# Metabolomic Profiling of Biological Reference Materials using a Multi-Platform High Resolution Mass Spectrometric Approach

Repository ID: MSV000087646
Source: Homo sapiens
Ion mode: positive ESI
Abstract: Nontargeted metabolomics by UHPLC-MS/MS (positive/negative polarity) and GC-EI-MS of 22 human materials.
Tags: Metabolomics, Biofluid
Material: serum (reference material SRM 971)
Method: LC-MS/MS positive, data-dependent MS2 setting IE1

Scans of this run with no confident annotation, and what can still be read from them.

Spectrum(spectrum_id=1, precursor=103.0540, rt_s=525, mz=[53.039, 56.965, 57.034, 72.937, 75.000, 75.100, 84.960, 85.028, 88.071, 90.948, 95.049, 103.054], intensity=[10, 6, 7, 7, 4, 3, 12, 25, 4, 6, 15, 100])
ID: Ion formula C8H7+; adduct and structure open. A better scan would help confirm this.

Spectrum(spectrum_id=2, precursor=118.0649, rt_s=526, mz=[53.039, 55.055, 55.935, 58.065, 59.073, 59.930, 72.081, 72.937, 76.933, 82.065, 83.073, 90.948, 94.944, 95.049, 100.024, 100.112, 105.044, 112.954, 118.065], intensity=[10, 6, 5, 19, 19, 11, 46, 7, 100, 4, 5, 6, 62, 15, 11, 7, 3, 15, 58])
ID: Ion formula C8H8N+; adduct and structure open.

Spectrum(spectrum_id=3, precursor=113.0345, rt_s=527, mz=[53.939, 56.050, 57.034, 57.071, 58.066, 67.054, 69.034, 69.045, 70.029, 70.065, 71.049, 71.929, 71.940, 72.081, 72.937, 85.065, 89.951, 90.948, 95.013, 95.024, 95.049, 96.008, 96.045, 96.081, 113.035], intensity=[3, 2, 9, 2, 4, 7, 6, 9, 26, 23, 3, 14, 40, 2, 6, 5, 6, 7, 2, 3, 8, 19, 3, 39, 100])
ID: Ion formula probably C4H5N2O2+.

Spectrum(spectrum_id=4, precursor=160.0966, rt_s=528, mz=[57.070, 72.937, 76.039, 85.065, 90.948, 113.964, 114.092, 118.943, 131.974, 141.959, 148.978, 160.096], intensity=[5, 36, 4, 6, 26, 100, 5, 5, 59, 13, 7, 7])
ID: Ion formula C7H14NO3+; adduct and structure open. A better scan would help confirm this. Some main peaks are unassigned, so the spectrum may be mixed.

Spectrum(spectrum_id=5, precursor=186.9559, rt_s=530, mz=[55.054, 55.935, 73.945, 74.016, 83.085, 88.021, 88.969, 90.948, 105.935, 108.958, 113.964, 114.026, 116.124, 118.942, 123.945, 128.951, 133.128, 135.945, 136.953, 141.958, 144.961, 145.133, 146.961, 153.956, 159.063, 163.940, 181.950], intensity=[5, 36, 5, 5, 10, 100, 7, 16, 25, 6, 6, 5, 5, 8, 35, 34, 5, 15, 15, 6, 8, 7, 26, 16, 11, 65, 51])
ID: Reads as inorganic or metal-containing ion.

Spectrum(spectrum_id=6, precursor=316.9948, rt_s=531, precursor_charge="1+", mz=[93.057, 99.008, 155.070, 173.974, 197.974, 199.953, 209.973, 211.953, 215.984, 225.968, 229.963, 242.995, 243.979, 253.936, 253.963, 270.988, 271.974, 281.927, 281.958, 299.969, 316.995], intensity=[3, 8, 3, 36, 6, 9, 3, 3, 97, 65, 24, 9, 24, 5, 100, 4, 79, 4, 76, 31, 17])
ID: Reads as inorganic or metal-containing ion.

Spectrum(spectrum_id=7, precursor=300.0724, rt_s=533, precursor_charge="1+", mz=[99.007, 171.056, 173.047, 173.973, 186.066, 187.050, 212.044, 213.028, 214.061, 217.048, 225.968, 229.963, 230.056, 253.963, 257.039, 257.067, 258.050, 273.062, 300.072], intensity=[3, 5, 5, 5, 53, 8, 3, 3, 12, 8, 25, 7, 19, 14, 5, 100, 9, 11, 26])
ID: Ion formula probably C13H10N5O4+.
Peak assignments: m/z 171.056 C10H7N2O+ | m/z 186.066 C10H8N3O+ | m/z 187.050 C10H7N2O2+ | m/z 214.061 C11H8N3O2+ | m/z 230.056 C11H8N3O3+ | m/z 257.067 C12H9N4O3+ | m/z 258.050 C12H8N3O4+ | m/z 273.062 C12H9N4O4+ | m/z 300.072 precursor

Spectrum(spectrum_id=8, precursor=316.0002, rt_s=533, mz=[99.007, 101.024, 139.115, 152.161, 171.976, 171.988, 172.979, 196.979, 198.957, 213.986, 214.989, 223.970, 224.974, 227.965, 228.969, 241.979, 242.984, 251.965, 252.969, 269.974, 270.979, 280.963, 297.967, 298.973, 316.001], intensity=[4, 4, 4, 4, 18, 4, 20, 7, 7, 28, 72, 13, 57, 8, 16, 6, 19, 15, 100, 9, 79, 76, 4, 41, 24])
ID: Ion formula C11H12BrN2O4+; adduct and structure open. The selected precursor is its M+1 isotope peak.

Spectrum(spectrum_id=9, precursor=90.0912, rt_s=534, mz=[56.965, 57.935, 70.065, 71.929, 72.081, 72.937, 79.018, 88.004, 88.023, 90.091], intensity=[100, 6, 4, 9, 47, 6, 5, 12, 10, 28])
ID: Ion formula probably C4H12NO+. Possibly formed in the source. Some main peaks are unassigned, so the spectrum may be mixed.

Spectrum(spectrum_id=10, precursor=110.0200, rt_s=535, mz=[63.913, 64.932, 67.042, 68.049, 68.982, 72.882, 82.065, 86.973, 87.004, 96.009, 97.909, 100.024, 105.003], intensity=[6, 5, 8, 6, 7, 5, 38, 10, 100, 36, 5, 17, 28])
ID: Likely magnesium adduct ion: MgC2H4N3O+. A better scan would help confirm this.

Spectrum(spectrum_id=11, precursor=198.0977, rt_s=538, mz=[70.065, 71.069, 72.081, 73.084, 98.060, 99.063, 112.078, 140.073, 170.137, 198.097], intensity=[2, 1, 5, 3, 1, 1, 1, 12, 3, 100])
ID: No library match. No formula scored well.

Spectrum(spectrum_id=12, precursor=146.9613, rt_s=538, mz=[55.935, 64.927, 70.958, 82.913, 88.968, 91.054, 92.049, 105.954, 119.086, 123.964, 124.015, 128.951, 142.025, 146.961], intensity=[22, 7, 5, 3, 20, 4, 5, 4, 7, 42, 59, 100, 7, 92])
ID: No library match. No formula scored well. Neutral losses: H2O to 128.951.

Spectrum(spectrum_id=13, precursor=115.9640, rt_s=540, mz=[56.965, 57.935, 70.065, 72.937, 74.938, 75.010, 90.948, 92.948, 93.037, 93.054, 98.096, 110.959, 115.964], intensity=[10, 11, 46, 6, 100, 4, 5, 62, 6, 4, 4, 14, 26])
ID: Likely nickel adduct ion: NiC2H4NO+.

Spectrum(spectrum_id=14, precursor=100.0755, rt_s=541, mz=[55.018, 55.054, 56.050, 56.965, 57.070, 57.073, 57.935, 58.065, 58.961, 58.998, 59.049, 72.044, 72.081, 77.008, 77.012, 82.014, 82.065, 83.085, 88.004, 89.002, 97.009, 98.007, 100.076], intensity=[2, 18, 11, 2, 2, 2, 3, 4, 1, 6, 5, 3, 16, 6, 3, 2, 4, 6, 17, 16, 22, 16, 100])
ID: Ion formula C5H10NO+; adduct and structure open.

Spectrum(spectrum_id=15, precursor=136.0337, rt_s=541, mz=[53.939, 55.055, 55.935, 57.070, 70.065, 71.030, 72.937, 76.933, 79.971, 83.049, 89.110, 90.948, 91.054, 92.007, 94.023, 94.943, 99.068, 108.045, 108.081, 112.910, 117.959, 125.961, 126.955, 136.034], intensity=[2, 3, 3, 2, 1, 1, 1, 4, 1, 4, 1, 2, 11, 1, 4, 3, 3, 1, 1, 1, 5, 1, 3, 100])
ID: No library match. No formula scored well. Neutral losses: C2H2O to 94.023, C4H8 to 79.971. By mass alone: 91.054 C7H7+.
